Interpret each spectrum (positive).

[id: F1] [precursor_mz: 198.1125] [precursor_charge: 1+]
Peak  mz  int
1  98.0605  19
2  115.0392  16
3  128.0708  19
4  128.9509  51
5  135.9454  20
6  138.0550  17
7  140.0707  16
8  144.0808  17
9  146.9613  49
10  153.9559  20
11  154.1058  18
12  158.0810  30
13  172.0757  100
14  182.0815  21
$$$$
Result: Ion formula probably C10H16NO3+. Much of the strong signal is not assigned to this ion. Eluted at 263 s.

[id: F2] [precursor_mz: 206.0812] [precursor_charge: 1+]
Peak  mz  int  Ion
1  105.0702  51  C8H9+
2  107.0496  27  C7H7O+ (loss of C4H5NO2)
3  109.0288  29  C6H5O2+ (loss of C5H7NO)
4  109.0593  31
5  122.0241  27  C6H4NO2+ (loss of C5H8O)
6  123.0274  33
7  124.0282  33
8  134.0968  31  C9H12N+ (loss of C2O3)
9  149.0601  37  C9H9O2+ (loss of C2H3NO)
10  162.0923  60  C10H12NO+ (loss of CO2)
11  180.1020  27
12  184.9565  29
13  190.0738  100
14  190.1421  39
$$$$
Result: Likely formula C11H11NO3 ([M+H]+, ion C11H12NO3+). Confidence 0.74. Eluted at 285 s.

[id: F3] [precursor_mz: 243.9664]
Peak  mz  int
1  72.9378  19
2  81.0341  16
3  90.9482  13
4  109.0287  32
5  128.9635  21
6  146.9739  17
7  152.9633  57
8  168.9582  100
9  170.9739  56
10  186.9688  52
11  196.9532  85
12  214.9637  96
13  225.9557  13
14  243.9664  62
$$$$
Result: Likely inorganic or metal-containing ion. Confidence 0.80. Eluted at 286 s.

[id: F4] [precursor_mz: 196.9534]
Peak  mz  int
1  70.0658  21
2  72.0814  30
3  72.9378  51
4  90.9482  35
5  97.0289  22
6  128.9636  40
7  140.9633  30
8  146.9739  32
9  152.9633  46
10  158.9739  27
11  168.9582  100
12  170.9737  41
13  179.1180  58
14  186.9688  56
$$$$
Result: Losses from the precursor: CO to 168.9582, CO2 to 152.9633. No formula scored well. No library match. Eluted at 292 s.

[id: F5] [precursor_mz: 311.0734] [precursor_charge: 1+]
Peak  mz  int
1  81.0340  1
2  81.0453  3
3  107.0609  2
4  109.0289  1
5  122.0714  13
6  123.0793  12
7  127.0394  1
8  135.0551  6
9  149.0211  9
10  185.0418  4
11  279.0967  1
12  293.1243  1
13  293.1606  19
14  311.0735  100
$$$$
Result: Ion formula probably C12H16NaO8+. Another ion of the same compound would help confirm this. Eluted at 294 s.

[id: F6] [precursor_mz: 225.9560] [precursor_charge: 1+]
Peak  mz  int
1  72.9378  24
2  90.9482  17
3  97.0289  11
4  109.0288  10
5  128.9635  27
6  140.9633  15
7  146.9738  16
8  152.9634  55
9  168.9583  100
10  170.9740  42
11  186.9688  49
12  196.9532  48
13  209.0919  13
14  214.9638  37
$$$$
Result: Likely inorganic or metal-containing ion. Confidence 0.80. Eluted at 284 s.

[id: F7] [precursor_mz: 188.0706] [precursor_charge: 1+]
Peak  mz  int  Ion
1  71.0498  8
2  90.0553  3
3  93.0578  19  C6H7N+•
4  109.0521  2
5  117.0572  3  C8H7N+•
6  122.0239  6  C6H4NO2+ (loss of C5H6)
7  126.0546  3
8  128.0163  3
9  128.0708  28
10  132.0807  5  C9H10N+ (loss of C2O2)
11  146.0597  3  C9H8NO+ (loss of C2H2O)
12  160.0757  28  C10H10NO+ (loss of CO)
13  170.0601  5  C11H8NO+ (loss of H2O)
14  188.0700  100  precursor
$$$$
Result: Ion formula C11H10NO2+; adduct and structure open. Confidence 0.95. Eluted at 262 s.

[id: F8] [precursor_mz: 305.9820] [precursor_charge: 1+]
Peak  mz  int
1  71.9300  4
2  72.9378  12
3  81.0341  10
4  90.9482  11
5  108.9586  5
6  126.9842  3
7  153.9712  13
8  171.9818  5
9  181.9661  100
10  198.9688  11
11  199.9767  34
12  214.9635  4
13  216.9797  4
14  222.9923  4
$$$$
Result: Likely inorganic or metal-containing ion. Confidence 0.80. Eluted at 285 s.

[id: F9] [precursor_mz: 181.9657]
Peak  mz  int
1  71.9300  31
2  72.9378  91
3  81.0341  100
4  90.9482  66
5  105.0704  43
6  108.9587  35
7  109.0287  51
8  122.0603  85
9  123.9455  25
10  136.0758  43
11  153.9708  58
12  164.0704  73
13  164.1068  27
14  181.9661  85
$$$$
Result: Losses from the precursor: CO to 153.9708. No formula scored well. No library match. Eluted at 295 s.

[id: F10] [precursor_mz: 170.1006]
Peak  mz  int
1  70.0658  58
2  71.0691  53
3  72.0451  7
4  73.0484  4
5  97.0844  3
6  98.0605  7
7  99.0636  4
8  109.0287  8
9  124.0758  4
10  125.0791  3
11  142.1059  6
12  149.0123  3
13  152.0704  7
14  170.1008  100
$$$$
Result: [M+H]+ of C8H12N2O2; best candidate, uncertain: Cyclo(-Ala-Pro), CC1N=C(O)C2CCCN2C1=O. The selected precursor is its M+1 isotope peak. Confidence 0.59. Eluted at 304 s.

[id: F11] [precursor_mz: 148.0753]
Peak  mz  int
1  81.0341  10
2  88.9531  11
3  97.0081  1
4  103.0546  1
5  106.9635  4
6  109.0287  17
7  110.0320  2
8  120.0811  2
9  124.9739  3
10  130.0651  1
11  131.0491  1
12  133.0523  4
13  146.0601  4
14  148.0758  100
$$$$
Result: Ion formula probably C9H10NO+. This spectrum alone may not be enough to confirm it. Eluted at 301 s.

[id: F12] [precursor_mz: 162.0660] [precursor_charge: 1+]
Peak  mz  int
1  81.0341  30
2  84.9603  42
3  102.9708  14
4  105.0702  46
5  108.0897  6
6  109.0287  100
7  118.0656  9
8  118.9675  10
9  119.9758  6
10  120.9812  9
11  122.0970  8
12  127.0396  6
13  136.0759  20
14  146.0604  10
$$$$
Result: Ion formula C8H8N3O+; adduct and structure open. A better scan would help confirm this. Much of the strong signal is not assigned to this ion. Eluted at 295 s.

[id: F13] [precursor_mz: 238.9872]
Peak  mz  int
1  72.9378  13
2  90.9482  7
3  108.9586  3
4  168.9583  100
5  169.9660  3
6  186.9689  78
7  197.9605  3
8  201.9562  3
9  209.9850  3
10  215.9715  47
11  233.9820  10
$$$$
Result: Likely inorganic or metal-containing ion. Confidence 0.65. Eluted at 289 s.

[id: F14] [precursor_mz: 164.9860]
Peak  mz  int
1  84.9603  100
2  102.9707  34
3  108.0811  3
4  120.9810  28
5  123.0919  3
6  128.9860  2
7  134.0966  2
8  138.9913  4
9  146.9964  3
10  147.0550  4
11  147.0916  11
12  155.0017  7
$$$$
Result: Likely calcium adduct ion: CaC6H5O3+. Confidence 0.83. Eluted at 285 s.

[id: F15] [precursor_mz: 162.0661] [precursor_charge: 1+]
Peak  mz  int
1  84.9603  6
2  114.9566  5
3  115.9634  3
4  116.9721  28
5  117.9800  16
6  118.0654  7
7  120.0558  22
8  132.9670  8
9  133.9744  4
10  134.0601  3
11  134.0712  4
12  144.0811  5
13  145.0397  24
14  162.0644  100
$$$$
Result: Losses from the precursor: NH3 to 145.0397, CO to 134.0712, C2H2O to 120.0558. Small ions: 134.0712 C7H8N3+, 120.0558 C6H6N3+, 118.0654 C8H8N+. No formula scored well. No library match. Eluted at 267 s.

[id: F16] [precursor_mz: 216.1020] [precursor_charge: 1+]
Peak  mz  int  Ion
1  81.0339  3  C5H5O+
2  126.0914  5
3  156.0802  3  C11H10N+ (loss of C2H4O2)
4  157.0260  19
5  160.0747  2
6  168.0799  3
7  168.9579  4
8  170.0961  3
9  184.0757  19  C12H10NO+ (loss of CH4O)
10  185.0837  65  C12H11NO+•
11  186.0910  4  C12H12NO+ (loss of CH2O)
12  198.0921  3  C13H12NO+ (loss of H2O)
13  198.1117  5
14  216.1012  100  precursor
$$$$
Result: Likely formula C13H13NO2 ([M+H]+, ion C13H14NO2+). Confidence 0.77. Eluted at 273 s.

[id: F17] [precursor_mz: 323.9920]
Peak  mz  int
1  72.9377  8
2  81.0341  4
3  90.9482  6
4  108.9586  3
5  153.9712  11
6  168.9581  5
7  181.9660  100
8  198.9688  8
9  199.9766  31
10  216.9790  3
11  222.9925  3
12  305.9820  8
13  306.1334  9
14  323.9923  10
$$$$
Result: Likely inorganic or metal-containing ion. Confidence 0.65. Eluted at 291 s.

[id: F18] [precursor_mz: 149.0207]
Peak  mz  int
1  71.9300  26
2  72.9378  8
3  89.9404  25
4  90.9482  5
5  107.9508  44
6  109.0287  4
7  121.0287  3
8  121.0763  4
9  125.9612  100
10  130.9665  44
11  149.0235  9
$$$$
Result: Likely inorganic or metal-containing ion. Confidence 0.80. Eluted at 282 s.

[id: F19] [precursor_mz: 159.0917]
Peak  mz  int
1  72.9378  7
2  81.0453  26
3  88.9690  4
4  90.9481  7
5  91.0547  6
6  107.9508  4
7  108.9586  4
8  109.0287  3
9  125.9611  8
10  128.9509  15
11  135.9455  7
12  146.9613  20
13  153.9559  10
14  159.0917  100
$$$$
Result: Likely formula C10H10N2 ([M+H]+, ion C10H11N2+). Eluted at 297 s.

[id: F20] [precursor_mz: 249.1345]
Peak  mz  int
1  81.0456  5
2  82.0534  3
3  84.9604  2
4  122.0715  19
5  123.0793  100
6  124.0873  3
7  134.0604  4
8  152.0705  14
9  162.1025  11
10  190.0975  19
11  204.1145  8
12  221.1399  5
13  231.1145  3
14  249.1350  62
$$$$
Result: Tentative formulas, best first: C12H17N4O2+, score 0.75. If C12H17N4O2+: fragment formulas: 204.1145 C11H14N3O+, 190.0975 C10H12N3O+, 162.1025 C9H12N3+, 152.0705 C8H10NO2+, 134.0604 C8H8NO+, 122.0715 C6H8N3+, 81.0456 C4H5N2+. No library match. Eluted at 282 s.

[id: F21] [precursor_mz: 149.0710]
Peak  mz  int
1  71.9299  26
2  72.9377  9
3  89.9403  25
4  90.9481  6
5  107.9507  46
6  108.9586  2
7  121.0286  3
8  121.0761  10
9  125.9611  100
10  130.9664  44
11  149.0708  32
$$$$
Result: Ion formula C8H9N2O+; adduct and structure open. A better scan would help confirm this. Much of the strong signal is not assigned to this ion. Eluted at 265 s.

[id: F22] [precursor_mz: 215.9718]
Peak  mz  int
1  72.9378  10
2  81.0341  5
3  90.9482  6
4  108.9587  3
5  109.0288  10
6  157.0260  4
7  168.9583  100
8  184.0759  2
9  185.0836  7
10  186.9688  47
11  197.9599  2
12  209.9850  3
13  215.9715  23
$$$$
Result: Likely inorganic or metal-containing ion. Confidence 0.65. Eluted at 286 s.

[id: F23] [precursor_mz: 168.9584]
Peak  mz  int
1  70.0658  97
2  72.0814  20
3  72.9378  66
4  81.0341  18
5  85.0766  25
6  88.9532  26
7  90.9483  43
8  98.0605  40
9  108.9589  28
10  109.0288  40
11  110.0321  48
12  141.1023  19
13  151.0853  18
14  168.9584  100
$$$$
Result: No formula scored well. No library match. Eluted at 283 s.

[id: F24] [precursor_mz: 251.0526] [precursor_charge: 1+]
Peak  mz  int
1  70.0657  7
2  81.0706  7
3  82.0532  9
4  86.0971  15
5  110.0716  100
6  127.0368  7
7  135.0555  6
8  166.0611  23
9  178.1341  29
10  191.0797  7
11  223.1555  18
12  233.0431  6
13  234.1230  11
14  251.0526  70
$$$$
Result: Small ions: 110.0716 C5H8N3+, 70.0657 C4H8N+. Often a marker: 110.0716 (histidine immonium); isomers are possible. No formula scored well. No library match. Eluted at 253 s.

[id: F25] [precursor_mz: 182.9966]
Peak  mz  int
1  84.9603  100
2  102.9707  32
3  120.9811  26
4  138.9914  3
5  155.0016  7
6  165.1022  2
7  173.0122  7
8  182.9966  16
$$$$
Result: Likely inorganic or metal-containing ion. Confidence 0.65. Eluted at 287 s.

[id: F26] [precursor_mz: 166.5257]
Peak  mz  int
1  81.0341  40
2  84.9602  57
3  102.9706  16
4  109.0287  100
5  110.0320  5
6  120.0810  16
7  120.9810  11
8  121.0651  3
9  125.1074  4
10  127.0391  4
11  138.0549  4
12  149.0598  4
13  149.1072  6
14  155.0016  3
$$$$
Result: No formula scored well. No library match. Eluted at 288 s.

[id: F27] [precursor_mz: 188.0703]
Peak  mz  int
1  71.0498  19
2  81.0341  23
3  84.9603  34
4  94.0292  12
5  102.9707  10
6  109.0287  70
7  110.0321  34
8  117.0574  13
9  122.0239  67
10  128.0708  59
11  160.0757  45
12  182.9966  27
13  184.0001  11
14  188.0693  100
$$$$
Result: Losses from the precursor: CO to 160.0757. Tentative formulas, best first: C11H10NO2+, score 0.90. If C11H10NO2+: assigned ions: 160.0757 C10H10NO+, 122.0239 C6H4NO2+, 109.0287 C6H5O2+, 94.0292 C5H4NO+, 81.0341 C5H5O+. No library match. Eluted at 297 s.

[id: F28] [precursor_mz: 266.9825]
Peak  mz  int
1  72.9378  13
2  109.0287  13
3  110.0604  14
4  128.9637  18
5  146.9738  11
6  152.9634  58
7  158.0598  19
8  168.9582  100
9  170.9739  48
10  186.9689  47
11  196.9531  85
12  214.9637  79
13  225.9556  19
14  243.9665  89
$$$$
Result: Likely inorganic or metal-containing ion. Confidence 0.80. Eluted at 299 s.

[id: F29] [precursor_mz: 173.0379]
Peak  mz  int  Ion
1  71.0611  14  C3H7N2+
2  72.9378  7
3  88.0221  91  C3H6NS+ (loss of C3H3NO2)
4  90.9482  9
5  99.0455  7
6  99.0557  44  C4H7N2O+ (loss of C2H2OS)
7  100.0220  17  C4H6NS+ (loss of C2H3NO2)
8  108.9584  7
9  116.0167  29  C4H6NOS+ (loss of C2H3NO)
10  127.0503  83  C5H7N2O2+ (loss of CH2S)
11  145.0430  36  C5H9N2OS+ (loss of CO)
12  149.9615  7
13  149.9789  10
14  173.0380  100  precursor
$$$$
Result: Tentatively O=C1NCC(=O)N2CSCC12 or a related isomer (C6H8N2O2S, [M+H]+). Confidence 0.50. Eluted at 265 s.
Possible structures for C6H8N2O2S [M+H]+ (probability): 36% O=C1NCC(=O)N2CSCC12 | 64% other

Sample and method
Acquired on: Q Exactive
Run details: extract: methanol; run type: medium control; medium: YMS
Data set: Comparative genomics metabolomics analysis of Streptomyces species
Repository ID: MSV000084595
